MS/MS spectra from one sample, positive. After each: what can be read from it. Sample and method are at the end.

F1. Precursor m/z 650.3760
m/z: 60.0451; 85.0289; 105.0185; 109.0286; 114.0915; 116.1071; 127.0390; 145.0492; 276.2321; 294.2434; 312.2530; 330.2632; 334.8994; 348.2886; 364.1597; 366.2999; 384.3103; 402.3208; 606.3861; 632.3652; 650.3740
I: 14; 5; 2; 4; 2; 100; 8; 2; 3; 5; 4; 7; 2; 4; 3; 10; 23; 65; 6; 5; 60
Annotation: Candidate ion formulas, none certain: C31H56NO13+ (score 0.77, explains 98%). Under C31H56NO13+: peaks explained: 632.3652 C31H54NO12+, 606.3861 C30H56NO11+, 402.3208 C22H44NO5+, 384.3103 C22H42NO4+, 366.2999 C22H40NO3+, 330.2632 C18H36NO4+, 294.2434 C18H32NO2+, 127.0390 C6H7O3+, 116.1071 C6H14NO+, 85.0289 C4H5O2+, 60.0451 C2H6NO+. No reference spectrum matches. Elutes at 5.3 min.

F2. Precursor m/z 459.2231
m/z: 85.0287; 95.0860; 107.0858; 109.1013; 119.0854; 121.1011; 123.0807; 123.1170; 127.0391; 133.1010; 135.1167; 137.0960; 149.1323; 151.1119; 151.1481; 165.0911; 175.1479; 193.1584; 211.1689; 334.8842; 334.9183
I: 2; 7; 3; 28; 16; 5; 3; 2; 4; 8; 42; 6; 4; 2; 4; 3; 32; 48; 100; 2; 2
ann: -; C7H11+; -; C8H13+; C9H11+; C9H13+; -; -; -; C10H13+; C10H15+; C9H13O+; -; -; C11H19+; -; C13H19+; C13H21O+; C13H23O2+; -; -
Annotation: [M+H]+ of C22H34O10; a weak lead is CC1=CC(=O)CC(C)(C)C1CCC(C)OC1OC(COC(=O)CC(=O)O)C(O)C(O)C1O or something close to it. Confidence 0.70. Elutes at 5.3 min.
Chance of each structure for C22H34O10 [M+H]+: 0.70 CC1=CC(=O)CC(C)(C)C1CCC(C)OC1OC(COC(=O)CC(=O)O)C(O)C(O)C1O | 0.30 something else

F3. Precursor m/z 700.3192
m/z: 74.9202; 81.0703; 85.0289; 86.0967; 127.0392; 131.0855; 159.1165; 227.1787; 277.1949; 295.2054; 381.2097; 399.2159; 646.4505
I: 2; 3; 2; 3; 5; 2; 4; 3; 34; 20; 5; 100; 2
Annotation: Low-mass fragments fit 127.0392 C6H7O3+. Candidate ion formulas, none certain: C33H50NO15+ (score 0.32, explains 92%). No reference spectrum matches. Elutes at 5.3 min.

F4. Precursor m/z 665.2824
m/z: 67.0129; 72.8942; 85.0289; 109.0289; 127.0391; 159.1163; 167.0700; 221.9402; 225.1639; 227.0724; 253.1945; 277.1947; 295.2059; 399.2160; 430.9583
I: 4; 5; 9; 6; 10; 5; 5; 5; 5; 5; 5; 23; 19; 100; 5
ann: -; -; C4H5O2+; C6H5O2+; C6H7O3+; C12H15+; C9H11O3+; -; C17H21+; -; C19H25+; C21H25+; C21H27O+; C24H31O5+; -
Annotation: Tentative composition C33H45O14+. This ion alone may not settle the call. Confidence 0.53. Elutes at 5.3 min.

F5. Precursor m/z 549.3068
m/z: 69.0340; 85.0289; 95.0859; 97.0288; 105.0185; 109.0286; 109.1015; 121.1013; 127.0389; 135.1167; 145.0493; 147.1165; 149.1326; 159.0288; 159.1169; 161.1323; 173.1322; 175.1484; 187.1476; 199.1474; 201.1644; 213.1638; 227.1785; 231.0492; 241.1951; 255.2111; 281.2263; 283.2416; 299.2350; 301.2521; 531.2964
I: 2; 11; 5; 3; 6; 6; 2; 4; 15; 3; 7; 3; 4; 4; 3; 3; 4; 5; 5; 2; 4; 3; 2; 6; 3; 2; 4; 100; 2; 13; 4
ann: -; C4H5O2+; C7H11+; -; C3H5O4+; C6H5O2+; -; -; C6H7O3+; -; C6H9O4+; -; C11H17+; C6H7O5+; -; -; C13H17+; C13H19+; C14H19+; -; C15H21+; -; -; C9H11O7+; -; -; C21H29+; C21H31+; -; C21H33O+; -
Annotation: Tentative composition C30H45O9+. Likely class: Steroids and steroid derivatives. Confidence 0.78. Elutes at 5.3 min.

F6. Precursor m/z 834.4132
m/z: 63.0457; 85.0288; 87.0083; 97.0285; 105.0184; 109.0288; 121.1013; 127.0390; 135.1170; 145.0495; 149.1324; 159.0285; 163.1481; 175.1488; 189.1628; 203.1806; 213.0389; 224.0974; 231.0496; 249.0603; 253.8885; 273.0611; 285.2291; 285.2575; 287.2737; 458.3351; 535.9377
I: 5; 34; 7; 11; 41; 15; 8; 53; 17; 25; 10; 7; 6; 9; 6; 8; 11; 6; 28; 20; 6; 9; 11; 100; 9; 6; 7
ann: -; C4H5O2+; C3H3O3+; C5H5O2+; C3H5O4+; C6H5O2+; C9H13+; C6H7O3+; C10H15+; C6H9O4+; C11H17+; C6H7O5+; C12H19+; C13H19+; -; C15H23+; C9H9O6+; -; C9H11O7+; C9H13O8+; -; C11H13O8+; -; C21H33+; C21H35+; -; -
Annotation: Ion C39H64NO18+, likely [M+NH4]+ of C39H60O18; structure open. Likely class: Steroids and steroid derivatives. Confidence 0.77. Elutes at 5.3 min.

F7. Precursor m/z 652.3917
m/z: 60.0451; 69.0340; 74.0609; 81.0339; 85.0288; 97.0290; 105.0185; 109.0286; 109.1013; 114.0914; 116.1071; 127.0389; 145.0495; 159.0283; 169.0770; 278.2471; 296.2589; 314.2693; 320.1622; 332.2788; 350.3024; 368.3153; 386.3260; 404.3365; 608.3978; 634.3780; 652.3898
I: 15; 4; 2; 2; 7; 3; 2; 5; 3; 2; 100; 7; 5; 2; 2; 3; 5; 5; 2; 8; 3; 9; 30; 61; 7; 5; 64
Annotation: Candidate ion formulas, none certain: C31H58NO13+ (score 0.81, explains 93%). Under C31H58NO13+: assigned ions: 634.3780 C31H56NO12+, 404.3365 C22H46NO5+, 386.3260 C22H44NO4+, 368.3153 C22H42NO3+, 332.2788 C18H38NO4+, 314.2693 C18H36NO3+, 296.2589 C18H34NO2+, 145.0495 C6H9O4+, 127.0389 C6H7O3+, 116.1071 C6H14NO+, 109.0286 C6H5O2+, 85.0288 C4H5O2+, 60.0451 C2H6NO+. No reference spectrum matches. Elutes at 5.4 min.

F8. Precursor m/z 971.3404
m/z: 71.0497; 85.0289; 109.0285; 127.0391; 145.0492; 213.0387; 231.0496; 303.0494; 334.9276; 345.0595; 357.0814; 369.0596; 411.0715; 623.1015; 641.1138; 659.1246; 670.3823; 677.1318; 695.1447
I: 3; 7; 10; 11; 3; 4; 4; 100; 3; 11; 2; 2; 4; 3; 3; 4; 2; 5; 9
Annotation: Low-mass fragments fit 127.0391 C6H7O3+, 109.0285 C6H5O2+, 85.0289 C4H5O2+. No formula scored well. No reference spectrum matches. Elutes at 5.4 min.

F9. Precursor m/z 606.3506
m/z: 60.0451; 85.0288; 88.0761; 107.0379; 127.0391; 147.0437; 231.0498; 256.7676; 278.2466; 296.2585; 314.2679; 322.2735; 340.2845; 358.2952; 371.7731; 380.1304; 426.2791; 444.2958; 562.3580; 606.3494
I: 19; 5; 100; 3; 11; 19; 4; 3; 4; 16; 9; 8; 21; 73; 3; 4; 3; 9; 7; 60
ann: -; C4H5O2+; -; -; C6H7O3+; C9H7O2+; -; -; -; C18H34NO2+; C18H36NO3+; C20H36NO2+; C20H38NO3+; C20H40NO4+; -; -; -; C23H42NO7+; C28H52NO10+ (loss of CO2); C29H52NO12+ precursor
Annotation: Tentative composition C29H52NO12+. A better scan would help confirm this. Confidence 0.72. Elutes at 5.4 min.

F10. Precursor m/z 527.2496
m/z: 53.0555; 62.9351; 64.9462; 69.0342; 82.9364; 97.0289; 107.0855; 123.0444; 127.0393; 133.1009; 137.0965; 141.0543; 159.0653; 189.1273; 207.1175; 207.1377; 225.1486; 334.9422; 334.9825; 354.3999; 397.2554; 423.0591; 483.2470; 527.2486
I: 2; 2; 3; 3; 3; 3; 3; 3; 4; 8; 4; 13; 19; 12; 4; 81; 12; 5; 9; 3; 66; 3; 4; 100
ann: -; -; -; -; -; C5H5O2+; -; C7H7O2+; C6H7O3+; C10H13+; C9H13O+; C7H9O3+; C7H11O4+; C13H17O+; C16H15+; C13H19O2+; C13H21O3+; -; -; -; -; -; -; C26H39O11+ precursor
Annotation: Tentative composition C26H39O11+. A better scan would help confirm this. Confidence 0.80. Elutes at 5.5 min.

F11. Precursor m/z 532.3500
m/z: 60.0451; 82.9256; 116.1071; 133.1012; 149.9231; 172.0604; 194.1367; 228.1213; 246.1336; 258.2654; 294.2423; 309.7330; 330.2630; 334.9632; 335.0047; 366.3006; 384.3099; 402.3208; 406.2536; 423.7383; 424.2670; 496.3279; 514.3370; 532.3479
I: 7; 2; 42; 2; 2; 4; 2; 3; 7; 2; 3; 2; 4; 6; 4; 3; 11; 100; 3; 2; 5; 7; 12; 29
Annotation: Candidate ion formulas, none certain: C27H50NO9+ (score 0.66, explains 77%). If right, neutral C27H49NO9, [M+H]+. Under C27H50NO9+: peaks explained: 514.3370 C27H48NO8+, 496.3279 C27H46NO7+, 402.3208 C22H44NO5+, 384.3099 C22H42NO4+, 330.2630 C18H36NO4+, 246.1336 C11H20NO5+, 116.1071 C6H14NO+, 60.0451 C2H6NO+. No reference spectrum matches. Elutes at 5.6 min.

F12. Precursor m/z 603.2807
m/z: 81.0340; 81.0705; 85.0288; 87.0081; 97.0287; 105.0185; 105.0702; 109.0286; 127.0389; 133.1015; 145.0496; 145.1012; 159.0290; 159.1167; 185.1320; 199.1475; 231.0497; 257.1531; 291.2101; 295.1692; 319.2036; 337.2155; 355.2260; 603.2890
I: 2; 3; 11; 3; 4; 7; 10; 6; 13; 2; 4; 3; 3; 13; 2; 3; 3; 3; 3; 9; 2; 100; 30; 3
ann: -; -; C4H5O2+; -; C5H5O2+; C3H5O4+; C8H9+; C6H5O2+; C6H7O3+; -; -; -; -; C12H15+; -; -; -; -; -; C20H23O2+; -; C23H29O2+; C23H31O3+; -
Annotation: Tentative composition C32H43O11+. Confidence 0.68. Elutes at 5.6 min.

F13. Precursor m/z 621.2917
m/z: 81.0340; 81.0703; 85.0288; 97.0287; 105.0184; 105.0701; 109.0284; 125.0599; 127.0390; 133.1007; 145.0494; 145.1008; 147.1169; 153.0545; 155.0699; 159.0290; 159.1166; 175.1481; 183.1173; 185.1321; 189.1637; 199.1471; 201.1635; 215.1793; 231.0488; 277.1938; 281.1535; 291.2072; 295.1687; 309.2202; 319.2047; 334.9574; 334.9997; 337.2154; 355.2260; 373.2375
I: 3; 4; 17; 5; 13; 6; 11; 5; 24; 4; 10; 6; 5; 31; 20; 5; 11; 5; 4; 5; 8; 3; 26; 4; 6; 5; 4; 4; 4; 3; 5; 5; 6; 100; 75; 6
ann: -; C6H9+; C4H5O2+; C5H5O2+; C3H5O4+; C8H9+; C6H5O2+; C7H9O2+; C6H7O3+; C10H13+; C6H9O4+; C11H13+; C11H15+; C8H9O3+; C8H11O3+; C6H7O5+; C12H15+; C13H19+; -; C14H17+; C14H21+; -; C15H21+; C16H23+; -; -; -; -; C20H23O2+; -; C23H27O+; -; -; C23H29O2+; C23H31O3+; C23H33O4+
Annotation: Ion C32H45O12+, likely [M+H]+ of C32H44O12; structure open. Likely class: Steroids and steroid derivatives. Confidence 0.72. Elutes at 5.6 min.

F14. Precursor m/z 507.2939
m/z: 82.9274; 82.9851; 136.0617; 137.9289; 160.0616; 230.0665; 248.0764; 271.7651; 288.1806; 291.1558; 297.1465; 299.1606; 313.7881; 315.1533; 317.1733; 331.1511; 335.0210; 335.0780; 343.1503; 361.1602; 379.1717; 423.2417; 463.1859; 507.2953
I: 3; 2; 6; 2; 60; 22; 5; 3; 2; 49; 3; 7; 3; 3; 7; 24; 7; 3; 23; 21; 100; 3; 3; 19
ann: -; -; -; -; -; -; -; -; -; C15H24NaO4+; -; C17H24NaO3+; -; -; C17H26NaO4+; C17H24NaO5+; -; -; -; -; C18H28NaO7+; -; -; C26H44NaO8+ precursor
Annotation: Ion C26H44NaO8+, likely [M+Na]+ of C26H44O8; structure open. Likely class: Prenol lipids. A better scan would help confirm this. Confidence 0.87. Elutes at 5.8 min.

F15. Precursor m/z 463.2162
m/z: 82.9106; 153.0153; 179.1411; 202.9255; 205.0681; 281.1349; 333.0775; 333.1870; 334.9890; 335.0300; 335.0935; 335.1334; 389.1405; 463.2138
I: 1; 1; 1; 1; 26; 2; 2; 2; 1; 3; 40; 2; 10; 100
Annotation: Candidate ion formulas, none certain: C19H36NaO11+ (score 0.26, explains 70%). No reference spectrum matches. Elutes at 5.8 min.

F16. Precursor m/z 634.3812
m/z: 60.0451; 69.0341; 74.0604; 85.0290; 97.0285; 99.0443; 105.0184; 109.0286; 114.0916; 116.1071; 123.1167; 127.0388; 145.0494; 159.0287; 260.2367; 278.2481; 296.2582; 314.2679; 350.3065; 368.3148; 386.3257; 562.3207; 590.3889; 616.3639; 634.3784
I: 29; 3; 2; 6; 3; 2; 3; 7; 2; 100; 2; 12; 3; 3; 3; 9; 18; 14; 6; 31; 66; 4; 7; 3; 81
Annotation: Candidate ion formulas, none certain: C31H56NO12+ (score 0.51, explains 98%). Under C31H56NO12+: fragment formulas: 590.3889 C30H56NO10+, 386.3257 C22H44NO4+, 368.3148 C22H42NO3+, 350.3065 C22H40NO2+, 314.2679 C18H36NO3+, 296.2582 C18H34NO2+, 278.2481 C18H32NO+, 127.0388 C6H7O3+, 116.1071 C6H14NO+, 109.0286 C6H5O2+, 85.0290 C4H5O2+, 60.0451 C2H6NO+. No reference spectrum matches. Elutes at 5.8 min.

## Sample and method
Sample origin: Euonymus atropurpureus
Mass spectrometer: Orbitrap Fusion
Sample: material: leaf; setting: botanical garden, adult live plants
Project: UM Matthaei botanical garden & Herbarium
